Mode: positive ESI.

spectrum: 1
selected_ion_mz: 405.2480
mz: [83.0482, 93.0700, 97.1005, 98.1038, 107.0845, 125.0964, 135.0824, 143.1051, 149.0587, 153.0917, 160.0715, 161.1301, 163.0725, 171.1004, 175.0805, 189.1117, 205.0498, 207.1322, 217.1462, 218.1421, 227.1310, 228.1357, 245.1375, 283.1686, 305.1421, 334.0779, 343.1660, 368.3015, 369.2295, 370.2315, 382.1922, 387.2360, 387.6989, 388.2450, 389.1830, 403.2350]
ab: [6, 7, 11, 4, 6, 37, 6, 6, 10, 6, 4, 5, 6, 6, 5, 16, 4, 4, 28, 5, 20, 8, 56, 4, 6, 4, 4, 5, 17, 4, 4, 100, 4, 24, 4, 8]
ion: ["C5H7O+", "C7H9+", "C7H13+", null, "C8H11+", "C8H13O+", null, null, "C9H9O2+", "C9H13O2+", null, null, null, "C9H15O3+", null, "C9H17O4+", "C11H9O4+", null, null, null, null, null, "C12H21O5+", null, null, null, null, null, null, null, null, "C20H35O7+ (H2O lost)", null, null, null, null]
Call: Tentative composition C20H37O8+. RT 242 s.

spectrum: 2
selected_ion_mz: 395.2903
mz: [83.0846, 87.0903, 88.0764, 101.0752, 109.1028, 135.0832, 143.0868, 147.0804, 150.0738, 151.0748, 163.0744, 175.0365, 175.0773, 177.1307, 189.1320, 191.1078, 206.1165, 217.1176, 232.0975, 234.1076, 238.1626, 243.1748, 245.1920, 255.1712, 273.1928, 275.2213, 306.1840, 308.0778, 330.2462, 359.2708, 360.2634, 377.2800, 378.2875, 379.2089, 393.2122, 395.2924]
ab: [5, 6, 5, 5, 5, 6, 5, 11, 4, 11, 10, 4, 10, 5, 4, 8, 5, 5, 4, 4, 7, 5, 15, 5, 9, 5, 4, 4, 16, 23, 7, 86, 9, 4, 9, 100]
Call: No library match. Ranked ion formulas (unconfirmed): C22H39N2O4+ 0.87; C20H44O5P+ 0.11. Top candidate: [M+H]+ of C22H38N2O4. Under C22H39N2O4+: assigned ions: 377.2800 C22H37N2O3+, 275.2213 C15H31O4+, 217.1176 C9H17N2O4+, 206.1165 C12H16NO2+, 163.0744 C10H11O2+, 151.0748 C9H11O2+, 147.0804 C10H11O+, 88.0764 C4H10NO+, 83.0846 C6H11+. Mass differences fit H2O to 377.2800. RT 244 s.

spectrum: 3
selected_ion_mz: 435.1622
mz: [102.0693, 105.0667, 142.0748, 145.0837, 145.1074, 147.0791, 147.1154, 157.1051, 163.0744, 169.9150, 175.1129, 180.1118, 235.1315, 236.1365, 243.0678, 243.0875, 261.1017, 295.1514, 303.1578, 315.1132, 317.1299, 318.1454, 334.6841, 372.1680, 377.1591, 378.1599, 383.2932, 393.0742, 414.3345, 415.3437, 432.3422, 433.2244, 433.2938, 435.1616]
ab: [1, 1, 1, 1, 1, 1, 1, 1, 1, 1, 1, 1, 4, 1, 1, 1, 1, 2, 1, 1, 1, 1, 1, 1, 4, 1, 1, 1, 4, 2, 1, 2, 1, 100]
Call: Tentative composition C20H28NaO9+. RT 246 s.

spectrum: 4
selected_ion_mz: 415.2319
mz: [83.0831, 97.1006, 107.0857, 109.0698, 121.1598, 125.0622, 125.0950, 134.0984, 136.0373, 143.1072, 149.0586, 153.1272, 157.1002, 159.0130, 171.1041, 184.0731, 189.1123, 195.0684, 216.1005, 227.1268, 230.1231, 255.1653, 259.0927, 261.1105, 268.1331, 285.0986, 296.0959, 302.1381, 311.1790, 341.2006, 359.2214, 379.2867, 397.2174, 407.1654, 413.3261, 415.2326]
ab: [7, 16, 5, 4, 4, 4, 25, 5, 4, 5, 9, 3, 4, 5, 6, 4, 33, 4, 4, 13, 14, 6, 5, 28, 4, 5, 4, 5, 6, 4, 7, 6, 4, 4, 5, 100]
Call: The ion is C21H35O8+. This scan alone may not settle the call. RT 248 s.

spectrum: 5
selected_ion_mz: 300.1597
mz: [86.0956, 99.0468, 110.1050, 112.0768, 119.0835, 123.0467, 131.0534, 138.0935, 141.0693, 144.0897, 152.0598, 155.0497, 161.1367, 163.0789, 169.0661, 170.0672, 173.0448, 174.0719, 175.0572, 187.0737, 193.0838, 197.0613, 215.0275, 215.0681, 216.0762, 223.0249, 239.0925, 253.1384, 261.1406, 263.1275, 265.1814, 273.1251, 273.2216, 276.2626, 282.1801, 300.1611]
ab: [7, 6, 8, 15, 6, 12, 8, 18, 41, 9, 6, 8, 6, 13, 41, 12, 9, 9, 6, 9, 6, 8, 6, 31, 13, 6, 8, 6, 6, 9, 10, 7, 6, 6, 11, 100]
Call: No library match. Formula: undetermined. Small ions: 141.0693 C11H9+, 86.0956 C5H12N+. Commonly read as 86.0956 (leucine or isoleucine immonium), though other structures fit. RT 247 s.

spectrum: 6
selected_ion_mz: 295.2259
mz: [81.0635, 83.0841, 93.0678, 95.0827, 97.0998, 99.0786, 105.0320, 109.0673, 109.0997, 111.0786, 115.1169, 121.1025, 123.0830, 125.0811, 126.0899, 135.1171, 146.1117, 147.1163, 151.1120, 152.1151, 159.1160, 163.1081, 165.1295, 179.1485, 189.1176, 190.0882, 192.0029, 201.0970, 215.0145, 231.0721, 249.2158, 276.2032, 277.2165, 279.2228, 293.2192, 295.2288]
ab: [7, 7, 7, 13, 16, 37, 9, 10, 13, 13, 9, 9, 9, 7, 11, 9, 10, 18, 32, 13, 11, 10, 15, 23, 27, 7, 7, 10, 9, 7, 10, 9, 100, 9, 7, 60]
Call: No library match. Formula: undetermined. Small ions: 151.1120 C10H15O+, 147.1163 C11H15+, 135.1171 C10H15+. RT 242 s.

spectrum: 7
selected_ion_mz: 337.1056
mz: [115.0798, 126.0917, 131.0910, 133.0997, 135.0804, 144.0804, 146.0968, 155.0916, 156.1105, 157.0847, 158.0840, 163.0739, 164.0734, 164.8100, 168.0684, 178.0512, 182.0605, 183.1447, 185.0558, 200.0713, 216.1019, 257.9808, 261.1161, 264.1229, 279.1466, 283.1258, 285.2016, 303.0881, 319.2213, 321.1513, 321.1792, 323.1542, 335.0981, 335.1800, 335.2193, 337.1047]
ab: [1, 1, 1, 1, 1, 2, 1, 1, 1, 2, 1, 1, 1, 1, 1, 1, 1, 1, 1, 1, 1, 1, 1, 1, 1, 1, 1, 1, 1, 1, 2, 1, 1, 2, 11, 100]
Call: Tentative composition C18H18NaO5+. This ion alone may not settle the call. RT 245 s.

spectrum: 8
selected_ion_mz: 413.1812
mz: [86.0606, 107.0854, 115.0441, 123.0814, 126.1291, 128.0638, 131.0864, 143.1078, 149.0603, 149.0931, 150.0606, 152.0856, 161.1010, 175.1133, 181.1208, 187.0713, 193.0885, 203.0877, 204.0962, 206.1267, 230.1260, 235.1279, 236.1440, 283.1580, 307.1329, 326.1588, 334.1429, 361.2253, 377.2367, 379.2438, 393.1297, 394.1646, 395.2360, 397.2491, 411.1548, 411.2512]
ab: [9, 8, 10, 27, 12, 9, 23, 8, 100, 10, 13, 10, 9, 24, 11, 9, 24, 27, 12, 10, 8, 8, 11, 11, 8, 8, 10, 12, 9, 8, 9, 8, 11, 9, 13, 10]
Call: Tentative composition C21H25N4O5+. This scan alone may not settle the call. RT 247 s.

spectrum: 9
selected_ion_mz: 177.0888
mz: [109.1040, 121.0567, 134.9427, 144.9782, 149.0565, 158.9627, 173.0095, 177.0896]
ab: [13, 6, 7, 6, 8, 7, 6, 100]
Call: Tentative composition C9H14NaO2+. This ion alone may not settle the call. RT 249 s.

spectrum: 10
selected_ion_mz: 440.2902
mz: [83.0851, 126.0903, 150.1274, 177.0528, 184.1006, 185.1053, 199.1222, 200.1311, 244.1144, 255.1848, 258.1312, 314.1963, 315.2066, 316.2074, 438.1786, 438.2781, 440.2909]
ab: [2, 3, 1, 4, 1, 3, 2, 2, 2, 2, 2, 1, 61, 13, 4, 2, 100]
ion: [null, "C7H12NO+", null, null, null, null, null, null, null, null, null, null, "C19H27N2O2+", null, null, null, "precursor"]
Call: Likely formula C26H37N3O3 ([M+H]+, ion C26H38N3O3+). This scan alone may not settle the call. RT 243 s.

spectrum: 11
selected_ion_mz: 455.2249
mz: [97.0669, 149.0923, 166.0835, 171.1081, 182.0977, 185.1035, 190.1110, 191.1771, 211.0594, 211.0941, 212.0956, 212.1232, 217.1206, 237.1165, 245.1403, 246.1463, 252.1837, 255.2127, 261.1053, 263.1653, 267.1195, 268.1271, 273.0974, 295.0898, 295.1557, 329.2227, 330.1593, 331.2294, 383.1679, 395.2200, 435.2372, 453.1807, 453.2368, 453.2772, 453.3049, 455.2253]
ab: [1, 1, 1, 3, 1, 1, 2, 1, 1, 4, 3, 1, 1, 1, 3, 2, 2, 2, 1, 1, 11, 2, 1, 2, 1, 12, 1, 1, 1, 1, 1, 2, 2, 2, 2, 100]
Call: The ion is C21H36NaO9+. This ion alone may not settle the call. RT 248 s.

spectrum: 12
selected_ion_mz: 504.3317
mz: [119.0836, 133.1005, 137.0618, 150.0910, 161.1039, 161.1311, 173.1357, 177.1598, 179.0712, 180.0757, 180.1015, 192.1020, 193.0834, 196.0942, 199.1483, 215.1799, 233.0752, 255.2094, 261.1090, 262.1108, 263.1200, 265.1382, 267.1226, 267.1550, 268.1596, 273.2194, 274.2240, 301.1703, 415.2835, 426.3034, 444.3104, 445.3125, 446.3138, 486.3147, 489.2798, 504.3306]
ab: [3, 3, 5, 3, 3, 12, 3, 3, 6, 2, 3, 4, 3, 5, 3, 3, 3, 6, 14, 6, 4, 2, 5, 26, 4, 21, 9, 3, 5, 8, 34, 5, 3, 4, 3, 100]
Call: The ion is C29H46NO6+. RT 246 s.

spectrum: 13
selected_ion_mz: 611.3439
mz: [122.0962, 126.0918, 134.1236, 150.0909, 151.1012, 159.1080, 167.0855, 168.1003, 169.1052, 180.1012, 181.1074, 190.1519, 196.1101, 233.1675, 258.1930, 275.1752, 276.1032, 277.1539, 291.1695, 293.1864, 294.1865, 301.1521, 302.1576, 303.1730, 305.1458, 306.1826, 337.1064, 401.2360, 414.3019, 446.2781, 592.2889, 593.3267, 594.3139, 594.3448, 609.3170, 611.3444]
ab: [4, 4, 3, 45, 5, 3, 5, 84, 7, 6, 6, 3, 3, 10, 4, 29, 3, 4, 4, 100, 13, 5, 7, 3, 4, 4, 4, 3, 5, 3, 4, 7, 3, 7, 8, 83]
ion: ["C8H12N+", "C7H12NO+", null, "C9H12NO+", null, null, "C13H11+", "C7H12N4O+•", null, "C10H14NO2+", null, null, null, null, null, "C16H23N2O2+", null, "C15H21N2O3+", null, "C16H25N2O3+", null, null, null, null, null, null, null, null, null, null, null, null, null, null, null, "precursor"]
Call: Likely formula C33H46N4O7 ([M+H]+, ion C33H47N4O7+). Class: Tetrapyrroles and derivatives. This scan alone may not settle the call. RT 248 s.

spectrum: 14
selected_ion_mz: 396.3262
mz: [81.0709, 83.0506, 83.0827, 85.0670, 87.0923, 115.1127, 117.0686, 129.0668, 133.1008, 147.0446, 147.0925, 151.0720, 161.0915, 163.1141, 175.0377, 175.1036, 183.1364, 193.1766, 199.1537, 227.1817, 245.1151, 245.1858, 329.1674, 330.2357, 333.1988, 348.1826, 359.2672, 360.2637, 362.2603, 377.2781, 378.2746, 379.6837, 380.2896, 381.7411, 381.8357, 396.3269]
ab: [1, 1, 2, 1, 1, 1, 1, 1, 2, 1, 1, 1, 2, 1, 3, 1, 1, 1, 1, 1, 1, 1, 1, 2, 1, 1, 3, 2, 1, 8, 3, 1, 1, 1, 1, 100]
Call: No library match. Formula: undetermined. Small ions: 161.0915 C6H13N2O3+, 133.1008 C10H13+, 87.0923 C4H11N2+. RT 243 s.

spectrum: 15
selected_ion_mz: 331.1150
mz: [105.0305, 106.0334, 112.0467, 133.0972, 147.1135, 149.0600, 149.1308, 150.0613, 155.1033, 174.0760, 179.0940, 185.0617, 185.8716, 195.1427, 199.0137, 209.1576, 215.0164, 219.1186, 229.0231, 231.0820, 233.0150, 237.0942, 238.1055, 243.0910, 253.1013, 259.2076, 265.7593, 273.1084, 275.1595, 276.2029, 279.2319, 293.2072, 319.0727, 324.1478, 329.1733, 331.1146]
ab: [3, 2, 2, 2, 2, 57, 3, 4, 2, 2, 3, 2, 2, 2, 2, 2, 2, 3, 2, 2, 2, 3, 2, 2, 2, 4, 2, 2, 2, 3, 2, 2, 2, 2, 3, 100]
ion: ["C5H6NaO+", null, null, null, null, "C9H9O2+", null, null, null, null, null, null, null, null, null, null, null, null, null, null, null, null, null, null, null, null, null, null, null, null, null, null, null, null, null, "precursor"]
Call: Tentative composition C16H20NaO6+. RT 247 s.

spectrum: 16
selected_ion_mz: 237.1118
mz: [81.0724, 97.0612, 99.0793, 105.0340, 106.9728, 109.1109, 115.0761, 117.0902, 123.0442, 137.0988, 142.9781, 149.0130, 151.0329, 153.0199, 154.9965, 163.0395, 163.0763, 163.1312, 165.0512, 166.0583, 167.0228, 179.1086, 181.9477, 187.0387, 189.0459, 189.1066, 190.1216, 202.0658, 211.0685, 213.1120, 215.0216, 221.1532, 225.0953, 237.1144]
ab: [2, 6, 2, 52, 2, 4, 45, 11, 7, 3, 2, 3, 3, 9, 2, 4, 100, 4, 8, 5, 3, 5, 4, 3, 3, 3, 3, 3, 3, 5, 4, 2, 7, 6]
ion: [null, null, null, "C7H5O+", null, null, "C6H11O2+", "C6H13O2+", "C7H7O2+", null, null, null, null, null, null, "C9H7O3+ (C4H10O lost)", null, null, null, null, null, null, null, null, null, null, null, null, null, null, null, null, null, "precursor"]
Call: Likely formula C13H16O4 ([M+H]+, ion C13H17O4+). This scan alone may not settle the call. RT 248 s.

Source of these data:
Sample origin: Homo sapiens
Instrument: maXis
Sample: material: feces
Study: Danone fermentation study
Tags: fecal, fermentation, fermented foods
